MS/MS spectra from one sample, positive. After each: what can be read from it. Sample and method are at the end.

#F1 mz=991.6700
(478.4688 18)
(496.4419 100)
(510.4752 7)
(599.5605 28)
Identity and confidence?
Ion formula C48H101N2O14P2+; adduct and structure open. A better scan would help confirm this. Estimated probability 0.96. RT = 19.0 min

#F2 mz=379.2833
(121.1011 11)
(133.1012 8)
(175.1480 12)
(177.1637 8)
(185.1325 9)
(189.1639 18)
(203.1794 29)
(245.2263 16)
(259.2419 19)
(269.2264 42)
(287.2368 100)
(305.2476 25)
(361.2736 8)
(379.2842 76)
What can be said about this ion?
Assigned ions: 305.2476 C20H33O2+, 287.2368 C20H31O+, 269.2264 C20H29+, 203.1794 C15H23+. C23H39O4+; most likely C23H38O4 as [M+H]+. No structure assigned. Class: Glycerolipids. Estimated probability 1.00. RT = 21.2 min

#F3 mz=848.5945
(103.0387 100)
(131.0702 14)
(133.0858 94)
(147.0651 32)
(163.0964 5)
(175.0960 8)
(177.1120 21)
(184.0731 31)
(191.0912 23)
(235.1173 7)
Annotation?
Fragments with one fitting formula: 133.0858 C6H13O3+, 131.0702 C6H11O3+, 103.0387 C4H7O3+. Often a marker: 133.0858 (polyethylene glycol unit); isomers are possible. No confident formula. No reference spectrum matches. RT = 17.8 min

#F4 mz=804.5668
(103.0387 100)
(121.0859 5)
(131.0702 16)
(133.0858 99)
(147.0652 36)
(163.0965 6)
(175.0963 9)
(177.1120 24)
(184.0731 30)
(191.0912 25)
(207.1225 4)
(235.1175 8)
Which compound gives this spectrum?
C39H82NO15+; most likely C39H78O15 as [M+NH4]+. No structure assigned. A better scan would help confirm this. Estimated probability 0.81. RT = 18.0 min.
Chance of each structure for C39H78O15 [M+NH4]+: CCCCCCCCCCCCCOCCOCCOCCOCCOCCOCCOCCOCCOCCOCCOCCOCCOCC(=O)O 0.08; CCCCCCCCCOCCOCCOCCOCCOCCOCCOCCOCCOCCOCCOCCOCCOCC(=O)OC(C)(C)C (in silico) 0.03; not listed 0.89

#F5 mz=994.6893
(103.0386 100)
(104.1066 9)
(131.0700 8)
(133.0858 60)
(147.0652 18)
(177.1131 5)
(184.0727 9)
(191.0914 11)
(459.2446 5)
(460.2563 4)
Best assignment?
Fragments with one fitting formula: 104.1066 C5H14NO+, 103.0386 C4H7O3+. No confident formula. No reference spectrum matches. RT = 19.4 min

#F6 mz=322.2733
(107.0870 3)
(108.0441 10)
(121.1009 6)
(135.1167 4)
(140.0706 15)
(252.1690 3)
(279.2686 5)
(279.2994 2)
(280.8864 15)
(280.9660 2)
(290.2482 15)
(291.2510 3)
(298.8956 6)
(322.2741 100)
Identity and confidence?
Mass differences fit CH4O to 290.2482, HNCO to 279.2686. Best ion formula, uncertain: C20H36NO2+. A better scan would help confirm this. Estimated probability 0.83. RT = 21.9 min

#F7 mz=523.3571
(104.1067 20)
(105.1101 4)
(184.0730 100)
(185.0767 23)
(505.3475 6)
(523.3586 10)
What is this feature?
Ion formula C26H53NO7P+; adduct and structure open. Class: Glycerophospholipids. What was isolated is the M+1 isotope of that ion. Estimated probability 0.98. RT = 19.6 min

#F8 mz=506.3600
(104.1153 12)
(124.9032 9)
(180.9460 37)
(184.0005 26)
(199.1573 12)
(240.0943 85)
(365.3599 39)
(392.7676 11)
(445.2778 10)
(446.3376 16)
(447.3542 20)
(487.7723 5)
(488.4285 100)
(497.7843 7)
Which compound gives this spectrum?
Fragments: 446.3376 C24H49NO4P+, 184.0005 C3H7NO6P+. Best ion formula, uncertain: C26H53NO6P+. RT = 21.8 min

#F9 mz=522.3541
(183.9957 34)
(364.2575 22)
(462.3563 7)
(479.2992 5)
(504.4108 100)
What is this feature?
Ion formula C26H53NO7P+; adduct and structure open. A better scan would help confirm this. Some main peaks are unassigned, so the spectrum may be mixed. RT = 21.4 min

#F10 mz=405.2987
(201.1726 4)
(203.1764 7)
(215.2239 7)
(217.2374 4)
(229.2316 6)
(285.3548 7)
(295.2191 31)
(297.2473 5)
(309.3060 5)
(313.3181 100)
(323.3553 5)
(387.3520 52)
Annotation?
Ion formula C25H41O4+; adduct and structure open. A better scan would help confirm this. Some main peaks are unassigned, so the spectrum may be mixed. RT = 22.2 min

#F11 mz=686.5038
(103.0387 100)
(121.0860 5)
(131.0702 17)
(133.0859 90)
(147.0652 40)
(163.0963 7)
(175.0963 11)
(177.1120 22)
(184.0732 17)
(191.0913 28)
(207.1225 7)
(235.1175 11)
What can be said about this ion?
Assigned ions: 147.0652 C6H11O4+, 133.0859 C6H13O3+, 103.0387 C4H7O3+. C34H72NO12+; most likely C34H68O12 as [M+NH4]+. No structure assigned. Class: Carboxylic acids and derivatives. Estimated probability 0.86. RT = 20.8 min.
Chance of each structure for C34H68O12 [M+NH4]+: CCCCCCCCCCCCCCOCCOCCOCCOCCOCCOCCOCCOCCOCCOCC(=O)O 0.38; CCCCCCCCCCOCCOCCOCCOCCOCCOCCOCCOCCOCCOCC(=O)OC(C)(C)C 0.12; CCCCCCCCCCCCCCOC(=O)COCCOCCOCCOCCOCCOCCOCCOCCOCCO (in silico) 0.04; not listed 0.46

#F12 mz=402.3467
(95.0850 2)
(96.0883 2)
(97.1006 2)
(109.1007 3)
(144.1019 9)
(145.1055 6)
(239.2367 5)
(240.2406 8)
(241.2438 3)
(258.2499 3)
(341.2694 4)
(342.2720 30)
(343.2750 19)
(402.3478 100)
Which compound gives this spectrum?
Mass differences fit C3H9N to 343.2750. Fragments with one fitting formula: 144.1019 C7H14NO2+, 109.1007 C8H13+, 97.1006 C7H13+. No confident formula. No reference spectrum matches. RT = 19.7 min

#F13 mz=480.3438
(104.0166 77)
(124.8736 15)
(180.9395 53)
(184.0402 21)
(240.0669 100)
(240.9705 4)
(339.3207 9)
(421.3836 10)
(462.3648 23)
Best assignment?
Ion formula C24H51NO6P+; adduct and structure open. A better scan would help confirm this. RT = 21.6 min

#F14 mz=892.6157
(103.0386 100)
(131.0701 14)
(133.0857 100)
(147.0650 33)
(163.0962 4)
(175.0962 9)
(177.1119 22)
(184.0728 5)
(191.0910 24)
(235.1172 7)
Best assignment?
Assigned ions: 191.0910 C8H15O5+, 177.1119 C8H17O4+, 147.0650 C6H11O4+, 133.0857 C6H13O3+, 131.0701 C6H11O3+, 103.0386 C4H7O3+. Best ion formula, uncertain: C43H90NO17+. Estimated probability 0.69. RT = 17.6 min

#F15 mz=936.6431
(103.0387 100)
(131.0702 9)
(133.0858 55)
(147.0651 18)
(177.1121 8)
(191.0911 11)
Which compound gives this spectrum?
Fragments with one fitting formula: 133.0858 C6H13O3+, 131.0702 C6H11O3+, 103.0387 C4H7O3+. Often a marker: 133.0858 (polyethylene glycol unit); isomers are possible. No confident formula. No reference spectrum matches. RT = 17.4 min

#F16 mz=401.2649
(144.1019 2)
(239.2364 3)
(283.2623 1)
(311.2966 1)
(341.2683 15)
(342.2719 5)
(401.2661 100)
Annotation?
Best ion formula, uncertain: C23H38NaO4+. This ion alone may not settle the call. Estimated probability 0.79. RT = 21.3 min

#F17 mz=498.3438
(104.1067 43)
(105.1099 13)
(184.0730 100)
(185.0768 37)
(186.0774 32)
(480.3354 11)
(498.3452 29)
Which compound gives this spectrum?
Mass differences fit H2O to 480.3354. Fragments with one fitting formula: 104.1067 C5H14NO+. Often a marker: 104.1067 (choline); isomers are possible. No confident formula. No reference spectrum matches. RT = 19.2 min

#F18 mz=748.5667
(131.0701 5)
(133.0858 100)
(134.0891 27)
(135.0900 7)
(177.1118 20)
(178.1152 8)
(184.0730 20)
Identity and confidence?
Best ion formula, uncertain: C37H80NO13+. What was isolated is the M+2 isotope of that ion. Estimated probability 0.65. RT = 18.5 min

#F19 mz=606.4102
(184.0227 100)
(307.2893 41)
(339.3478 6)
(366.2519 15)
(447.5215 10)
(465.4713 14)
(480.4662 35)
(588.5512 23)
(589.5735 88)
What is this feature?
Ion formula C31H61NO8P+; adduct and structure open. A better scan would help confirm this. RT = 22.1 min

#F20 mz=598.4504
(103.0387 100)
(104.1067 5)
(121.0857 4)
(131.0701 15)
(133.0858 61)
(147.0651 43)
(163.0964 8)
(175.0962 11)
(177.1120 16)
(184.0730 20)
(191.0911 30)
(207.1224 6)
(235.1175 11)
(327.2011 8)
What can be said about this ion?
Peaks explained: 191.0911 C8H15O5+, 147.0651 C6H11O4+, 133.0858 C6H13O3+, 103.0387 C4H7O3+. C30H64NO10+; most likely C30H60O10 as [M+NH4]+. No structure assigned. Estimated probability 0.89. RT = 21.4 min.
Chance of each structure for C30H60O10 [M+NH4]+: CCCCCCCCCCCCCCOCCOCCOCCOCCOCCOCCOCCOCC(=O)O 0.13; CCCCCCCCCCCCCCOC(=O)COCCOCCOCCOCCOCCOCCOCCO (in silico) 0.06; CCCCCCCCCCOCCOCCOCCOCCOCCOCCOCCOCC(=O)OC(C)(C)C 0.05; not listed 0.76

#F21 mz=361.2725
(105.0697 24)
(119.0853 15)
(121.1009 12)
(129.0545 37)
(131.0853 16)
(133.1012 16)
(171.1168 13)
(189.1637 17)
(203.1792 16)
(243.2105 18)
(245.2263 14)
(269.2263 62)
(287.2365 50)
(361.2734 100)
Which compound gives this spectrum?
Fragments: 287.2365 C20H31O+, 269.2263 C20H29+, 129.0545 C6H9O3+, 105.0697 C8H9+. Probably MG 20:4, C23H38O4, as [M+H-H2O]+. Estimated probability 0.82. RT = 21.4 min

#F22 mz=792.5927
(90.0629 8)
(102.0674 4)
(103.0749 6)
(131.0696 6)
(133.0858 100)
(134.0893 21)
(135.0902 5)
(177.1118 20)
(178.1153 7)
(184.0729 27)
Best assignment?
Best ion formula, uncertain: C39H84NO14+. What was isolated is the M+2 isotope of that ion. Estimated probability 0.60. RT = 18.2 min

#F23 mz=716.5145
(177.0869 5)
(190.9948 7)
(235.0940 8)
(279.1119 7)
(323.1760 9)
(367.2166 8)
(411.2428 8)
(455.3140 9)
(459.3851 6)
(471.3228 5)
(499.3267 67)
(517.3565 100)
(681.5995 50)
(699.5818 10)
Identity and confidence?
Ion formula C35H74NO13+; adduct and structure open. A better scan would help confirm this. Some main peaks are unassigned, so the spectrum may be mixed. RT = 18.4 min

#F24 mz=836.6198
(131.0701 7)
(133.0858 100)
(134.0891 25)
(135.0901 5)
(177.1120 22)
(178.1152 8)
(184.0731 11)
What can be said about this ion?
Best ion formula, uncertain: C41H88NO15+. What was isolated is the M+2 isotope of that ion. Estimated probability 0.52. RT = 18.1 min

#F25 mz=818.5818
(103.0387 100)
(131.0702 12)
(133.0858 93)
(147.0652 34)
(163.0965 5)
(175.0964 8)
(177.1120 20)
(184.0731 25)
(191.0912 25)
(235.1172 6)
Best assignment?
Fragments with one fitting formula: 133.0858 C6H13O3+, 131.0702 C6H11O3+, 103.0387 C4H7O3+. Often a marker: 133.0858 (polyethylene glycol unit); isomers are possible. No confident formula. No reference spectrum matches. RT = 20.1 min

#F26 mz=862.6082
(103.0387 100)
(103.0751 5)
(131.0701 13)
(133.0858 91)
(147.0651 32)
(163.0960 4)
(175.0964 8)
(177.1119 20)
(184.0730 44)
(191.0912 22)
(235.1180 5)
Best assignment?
Fragments with one fitting formula: 133.0858 C6H13O3+, 103.0387 C4H7O3+. Often a marker: 133.0858 (polyethylene glycol unit); isomers are possible. No confident formula. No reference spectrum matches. RT = 19.9 min

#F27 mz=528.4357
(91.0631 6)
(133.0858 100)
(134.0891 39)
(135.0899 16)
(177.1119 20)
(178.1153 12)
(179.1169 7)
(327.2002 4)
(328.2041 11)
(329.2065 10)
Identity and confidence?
Best ion formula, uncertain: C27H60NO8+. What was isolated is the M+2 isotope of that ion. Estimated probability 0.71. RT = 20.0 min

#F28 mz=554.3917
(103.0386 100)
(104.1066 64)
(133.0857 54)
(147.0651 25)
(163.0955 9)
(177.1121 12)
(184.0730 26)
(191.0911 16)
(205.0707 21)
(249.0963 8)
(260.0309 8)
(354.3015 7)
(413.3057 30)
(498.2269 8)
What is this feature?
Fragments with one fitting formula: 104.1066 C5H14NO+, 103.0386 C4H7O3+. Often a marker: 104.1066 (choline); isomers are possible. No confident formula. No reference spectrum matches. RT = 18.9 min

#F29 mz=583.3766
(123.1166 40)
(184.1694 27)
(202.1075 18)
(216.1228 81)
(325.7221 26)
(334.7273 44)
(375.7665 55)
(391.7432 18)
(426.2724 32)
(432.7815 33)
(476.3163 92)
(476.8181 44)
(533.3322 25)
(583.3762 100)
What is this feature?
Fragments with one fitting formula: 123.1166 C9H15+. No confident formula. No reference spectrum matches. RT = 21.8 min

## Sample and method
Source: Papio anubis
Acquired on: LTQ Orbitrap Velos (Thermo Scientific)
Material: fetal cardiac tissue
Study: MetaboLights MTBLS426 - GNPS Sexual dimorphism in the fetal cardiac response to maternal nutrient restriction.
Keywords: Papio anubis
Repository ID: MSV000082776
